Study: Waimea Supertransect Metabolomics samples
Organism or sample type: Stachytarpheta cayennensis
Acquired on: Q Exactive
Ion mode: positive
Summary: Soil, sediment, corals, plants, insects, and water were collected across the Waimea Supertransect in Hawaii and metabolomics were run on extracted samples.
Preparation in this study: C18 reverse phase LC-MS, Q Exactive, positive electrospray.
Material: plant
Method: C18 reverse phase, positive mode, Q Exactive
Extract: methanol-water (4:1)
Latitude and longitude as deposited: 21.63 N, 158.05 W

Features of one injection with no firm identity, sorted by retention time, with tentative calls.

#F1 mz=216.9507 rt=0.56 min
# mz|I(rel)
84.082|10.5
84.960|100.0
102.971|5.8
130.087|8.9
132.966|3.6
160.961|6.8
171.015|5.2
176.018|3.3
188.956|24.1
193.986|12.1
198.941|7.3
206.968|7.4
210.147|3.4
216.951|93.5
Reads as inorganic or metal-containing ion. Estimated probability 0.80.

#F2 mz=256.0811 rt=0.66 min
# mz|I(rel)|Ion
85.029|5.1|C4H5O2+
101.024|3.5|
115.039|10.8|C5H7O3+
124.039|100.0|C6H6NO2+
129.018|5.3|C5H5O4+
133.049|4.3|C5H9O4+
143.034|5.1|C6H7O4+
155.081|3.4|
157.013|4.9|C6H5O5+
161.044|4.9|C6H9O5+
171.029|3.9|
189.039|10.5|C7H9O6+
203.055|6.4|C8H11O6+
[M+H]+ of C11H13NO6; best candidate, uncertain: ribosylnicotinic acid, O=C([O-])c1ccc[n+](C2OC(CO)C(O)C2O)c1. Estimated probability 0.64.
Possible structures for C11H13NO6 [M+H]+ (probability): ribosylnicotinic acid, O=C([O-])c1ccc[n+](C2OC(CO)C(O)C2O)c1: 64%; O=C([O-])c1ccc[n+](C2OCC(O)C(O)C2O)c1: 6%; not listed: 30%

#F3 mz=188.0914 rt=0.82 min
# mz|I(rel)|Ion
82.066|12.0|C5H8N+
83.050|27.5|C5H7O+
84.045|11.2|C4H6NO+
100.076|35.4|C5H10NO+
101.060|20.5|C5H9O2+
110.060|10.2|C6H8NO+
111.044|6.1|C6H7O2+
114.055|15.3|C5H8NO2+
124.076|6.3|C7H10NO+
128.071|14.9|C6H10NO2+
129.018|25.3|C5H5O4+
129.054|9.6|C6H9O3+
142.050|25.3|C6H8NO3+
142.086|81.1|C7H12NO2+
142.122|8.9|
144.138|95.4|
146.081|100.0|C6H12NO3+
164.997|4.5|
170.012|6.7|
170.045|5.5|
170.081|12.4|C8H12NO3+
188.092|43.2|C8H14NO4+ precursor
Likely formula C8H13NO4 ([M+H]+, ion C8H14NO4+). Estimated probability 0.89.
Possible structures for C8H13NO4 [M+H]+ (probability): 5-(acetamidomethyl)oxolane-2-carboxylic acid, CC(=O)NCC1CCC(C(=O)O)O1: 8%; 6-acetamido-2-oxohexanoic acid, CC(=O)NCCCCC(=O)C(=O)O: 4%; not listed: 88%

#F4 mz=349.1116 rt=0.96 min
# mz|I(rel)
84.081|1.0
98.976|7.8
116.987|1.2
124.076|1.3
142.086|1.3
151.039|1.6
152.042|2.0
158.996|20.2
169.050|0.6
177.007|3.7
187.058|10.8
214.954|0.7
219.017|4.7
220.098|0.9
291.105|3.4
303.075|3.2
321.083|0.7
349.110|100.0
Fragments with one fitting formula: 151.039 C8H7O3+, 142.086 C7H12NO2+, 124.076 C7H10NO+, 84.081 C5H10N+.

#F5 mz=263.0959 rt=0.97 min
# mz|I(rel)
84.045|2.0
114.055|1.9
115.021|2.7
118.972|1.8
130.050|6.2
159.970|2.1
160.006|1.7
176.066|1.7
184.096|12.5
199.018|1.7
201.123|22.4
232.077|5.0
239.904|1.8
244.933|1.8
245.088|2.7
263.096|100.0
Fragments with one fitting formula: 84.045 C4H6NO+.

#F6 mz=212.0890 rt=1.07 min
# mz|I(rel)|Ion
85.029|9.1|C4H5O2+
88.953|12.0|
91.040|4.4|C3H7O3+
97.029|3.6|
127.039|3.8|
145.049|4.4|C6H9O4+
166.084|100.0|C7H13NNaO2+
212.089|80.8|C8H15NNaO4+ precursor
Likely formula C8H15NO4 ([M+Na]+, ion C8H15NNaO4+). Estimated probability 0.83.

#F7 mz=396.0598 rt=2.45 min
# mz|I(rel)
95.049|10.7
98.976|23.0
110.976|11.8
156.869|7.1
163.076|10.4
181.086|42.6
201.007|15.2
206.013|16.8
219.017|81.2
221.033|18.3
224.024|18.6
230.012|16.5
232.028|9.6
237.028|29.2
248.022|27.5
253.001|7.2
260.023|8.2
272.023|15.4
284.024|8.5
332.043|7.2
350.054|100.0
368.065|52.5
Losses from the precursor: CO to 368.065, CH2O2 to 350.054. Fragments with one fitting formula: 95.049 C6H7O+.

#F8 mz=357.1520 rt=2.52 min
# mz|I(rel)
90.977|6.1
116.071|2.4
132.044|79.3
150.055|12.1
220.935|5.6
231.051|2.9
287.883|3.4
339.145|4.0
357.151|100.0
Tentative composition C15H26NaO8+. Another ion of the same compound would help confirm this.

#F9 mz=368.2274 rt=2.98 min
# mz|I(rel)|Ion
81.070|15.8|C6H9+
83.086|5.1|C6H11+
85.029|10.2|C4H5O2+
85.065|5.4|C5H9O+
93.070|42.4|C7H9+
95.086|92.9|C7H11+
97.029|3.8|
97.065|21.6|C6H9O+
99.081|5.4|C6H11O+
107.086|44.7|C8H11+
109.101|18.7|C8H13+
113.096|100.0|C7H13O+
115.076|5.5|C6H11O2+
123.117|17.1|C9H15+
127.112|10.6|C8H15O+
131.107|16.0|C7H15O2+
135.117|36.0|C10H15+
153.127|84.1|C10H17O+
171.138|67.5|C10H19O2+
200.116|6.3|
230.128|4.5|
231.134|4.2|
Likely formula C16H30O8 ([M+NH4]+, ion C16H34NO8+). This scan alone may not settle the call. Estimated probability 0.87.

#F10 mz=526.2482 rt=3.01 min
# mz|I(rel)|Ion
81.070|11.9|C6H9+
85.029|7.2|C4H5O2+
93.070|13.3|C7H9+
95.086|8.1|C7H11+
107.086|8.6|C8H11+
121.101|100.0|C9H13+
123.117|25.2|C9H15+
125.060|4.2|C7H9O2+
127.039|4.3|C6H7O3+
135.117|3.8|
139.112|13.9|C9H15O+
140.068|6.0|
145.049|3.2|
149.096|18.8|C10H13O+
167.107|54.0|C10H15O2+
311.148|3.1|
Tentatively CC(=CCOC1OC(CO)C(O)C(O)C1O)CCC=C(C)C(=O)OC1OC(CO)C(O)C(O)C1O or a related isomer (C22H36O13, [M+NH4]+). Estimated probability 0.51.
Possible structures for C22H36O13 [M+NH4]+ (probability): CC(=CCOC1OC(CO)C(O)C(O)C1O)CCC=C(C)C(=O)OC1OC(CO)C(O)C(O)C1O: 20%; 6-O-Oleuropeoylsucrose, CC(C)(O)C1CC=C(C(=O)OCC2OC(OC3(CO)OC(CO)C(O)C3O)C(O)C(O)C2O)CC1: 3%; not listed: 77%

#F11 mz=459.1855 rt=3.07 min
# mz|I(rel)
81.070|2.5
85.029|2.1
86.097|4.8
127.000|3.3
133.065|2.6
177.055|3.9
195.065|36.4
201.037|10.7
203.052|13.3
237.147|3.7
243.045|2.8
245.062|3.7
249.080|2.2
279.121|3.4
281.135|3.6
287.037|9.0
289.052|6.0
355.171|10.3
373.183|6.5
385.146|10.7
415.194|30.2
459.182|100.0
Fragments with one fitting formula: 85.029 C4H5O2+, 81.070 C6H9+.

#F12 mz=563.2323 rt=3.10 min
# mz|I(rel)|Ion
85.029|17.0|C4H5O2+
85.065|13.7|C5H9O+
95.086|68.3|C7H11+
107.086|8.5|C8H11+
113.060|13.7|C6H9O2+
119.086|20.8|C9H11+
123.081|29.2|C8H11O+
135.117|26.2|C10H15+
137.096|7.0|C9H13O+
141.018|10.4|C6H5O4+
145.049|8.3|C6H9O4+
147.117|15.6|C11H15+
149.096|63.8|C10H13O+
151.148|9.7|C11H19+
161.132|27.2|C12H17+
163.111|12.1|C11H15O+
165.127|15.1|C11H17O+
167.070|47.0|C9H11O3+
189.127|35.6|C13H17O+
207.138|100.0|C13H19O2+
217.086|13.0|C13H13O3+
231.101|14.6|C14H15O3+
Likely formula C25H38O14 ([M+H]+, ion C25H39O14+). Estimated probability 0.72.

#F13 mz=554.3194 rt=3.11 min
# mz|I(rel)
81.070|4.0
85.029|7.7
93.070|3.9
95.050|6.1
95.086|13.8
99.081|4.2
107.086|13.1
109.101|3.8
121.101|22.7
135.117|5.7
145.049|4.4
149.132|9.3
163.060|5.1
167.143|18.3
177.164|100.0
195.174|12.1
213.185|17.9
Tentative formulas, best first: C29H45N3NaO6+ (score 0.11, explains 100%). Fragments with one fitting formula: 167.143 C11H19O+, 163.060 C6H11O5+, 149.132 C11H17+, 135.117 C10H15+, 121.101 C9H13+, 107.086 C8H11+, 95.086 C7H11+, 95.050 C6H7O+, 85.029 C4H5O2+.

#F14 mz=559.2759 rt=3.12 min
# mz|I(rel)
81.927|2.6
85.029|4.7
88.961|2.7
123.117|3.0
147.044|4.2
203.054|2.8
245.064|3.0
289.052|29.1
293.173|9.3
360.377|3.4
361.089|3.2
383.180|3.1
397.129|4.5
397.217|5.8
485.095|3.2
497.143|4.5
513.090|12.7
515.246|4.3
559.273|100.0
Fragments with one fitting formula: 123.117 C9H15+, 85.029 C4H5O2+.

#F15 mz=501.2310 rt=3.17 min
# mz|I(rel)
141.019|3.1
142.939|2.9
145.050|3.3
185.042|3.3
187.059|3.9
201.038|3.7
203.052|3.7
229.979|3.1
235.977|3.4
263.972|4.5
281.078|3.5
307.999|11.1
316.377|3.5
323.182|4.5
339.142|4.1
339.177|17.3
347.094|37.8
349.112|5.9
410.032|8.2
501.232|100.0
Fragments with one fitting formula: 145.050 C6H9O4+, 141.019 C6H5O4+.

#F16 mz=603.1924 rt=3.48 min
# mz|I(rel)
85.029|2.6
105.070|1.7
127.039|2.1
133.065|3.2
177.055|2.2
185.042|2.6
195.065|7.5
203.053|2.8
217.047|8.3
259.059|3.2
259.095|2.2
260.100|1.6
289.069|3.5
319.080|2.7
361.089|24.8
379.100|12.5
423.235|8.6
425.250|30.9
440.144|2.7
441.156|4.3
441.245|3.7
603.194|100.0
Fragments with one fitting formula: 127.039 C6H7O3+.

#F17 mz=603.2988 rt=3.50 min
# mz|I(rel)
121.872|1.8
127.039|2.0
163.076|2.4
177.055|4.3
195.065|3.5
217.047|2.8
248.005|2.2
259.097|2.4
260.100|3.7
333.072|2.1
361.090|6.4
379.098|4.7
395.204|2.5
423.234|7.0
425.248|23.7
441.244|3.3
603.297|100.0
The ion is C27H48NaO13+. This scan alone may not settle the call.

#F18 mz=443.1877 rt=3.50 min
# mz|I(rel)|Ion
135.117|4.0|
243.047|14.7|C8H12NaO7+
245.063|9.3|C8H14NaO7+
271.043|3.2|
287.037|100.0|C9H12NaO9+
289.053|61.7|C9H14NaO9+
399.196|6.1|
443.187|55.6|C19H32NaO10+ precursor
Tentative composition C19H32NaO10+. This scan alone may not settle the call. Estimated probability 0.62.

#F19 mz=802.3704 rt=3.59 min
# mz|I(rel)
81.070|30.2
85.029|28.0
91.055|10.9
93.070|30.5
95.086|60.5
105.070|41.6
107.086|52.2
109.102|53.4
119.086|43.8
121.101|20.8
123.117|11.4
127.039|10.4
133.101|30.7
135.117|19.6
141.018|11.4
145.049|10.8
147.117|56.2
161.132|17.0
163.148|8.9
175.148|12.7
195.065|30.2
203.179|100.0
Fragments with one fitting formula: 163.148 C12H19+, 147.117 C11H15+, 135.117 C10H15+, 133.101 C10H13+, 127.039 C6H7O3+, 123.117 C9H15+, 121.101 C9H13+, 119.086 C9H11+, 109.102 C8H13+, 107.086 C8H11+, 105.070 C8H9+, 95.086 C7H11+, 93.070 C7H9+, 91.055 C7H7+, 81.070 C6H9+.

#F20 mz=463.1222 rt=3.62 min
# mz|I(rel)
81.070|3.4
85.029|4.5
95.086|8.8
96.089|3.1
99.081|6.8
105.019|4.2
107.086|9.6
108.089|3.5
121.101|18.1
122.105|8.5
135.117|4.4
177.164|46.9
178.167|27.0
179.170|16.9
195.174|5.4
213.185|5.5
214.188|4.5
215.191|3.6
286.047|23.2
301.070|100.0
Reads as metal adduct ion. Estimated probability 0.58.

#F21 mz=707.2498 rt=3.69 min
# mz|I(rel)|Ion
85.029|3.3|
97.029|4.6|C5H5O2+
109.029|4.3|C6H5O2+
119.049|3.4|
127.039|5.9|C6H7O3+
147.044|100.0|C9H7O2+
163.076|3.2|
165.055|10.8|C9H9O3+
395.096|20.2|C18H19O10+
545.198|15.6|C26H34NaO11+
707.244|5.8|
Tentative composition C32H44NaO16+. This scan alone may not settle the call. Estimated probability 0.62.

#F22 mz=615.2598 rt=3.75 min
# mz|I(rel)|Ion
81.070|3.4|C6H9+
95.086|4.7|C7H11+
107.086|4.5|C8H11+
119.086|2.8|C9H11+
151.000|3.3|C5H4NaO4+
155.032|3.8|C5H8NaO4+
199.021|4.5|C6H8NaO6+
201.037|6.6|C6H10NaO6+
217.032|11.2|C6H10NaO7+
219.047|16.6|C6H12NaO7+
243.172|4.7|C15H24NaO+
245.187|4.4|
261.182|8.4|C15H26NaO2+
403.209|8.6|C21H32NaO6+
405.225|5.4|C21H34NaO6+
419.203|3.6|
421.219|28.9|C21H34NaO7+
423.235|12.5|C21H36NaO7+
437.214|12.5|C21H34NaO8+
439.230|54.1|C21H36NaO8+
597.251|4.4|C27H42NaO13+
615.261|100.0|C27H44NaO14+ precursor
Tentative composition C27H44NaO14+. Another ion of the same compound would help confirm this. Estimated probability 0.57.
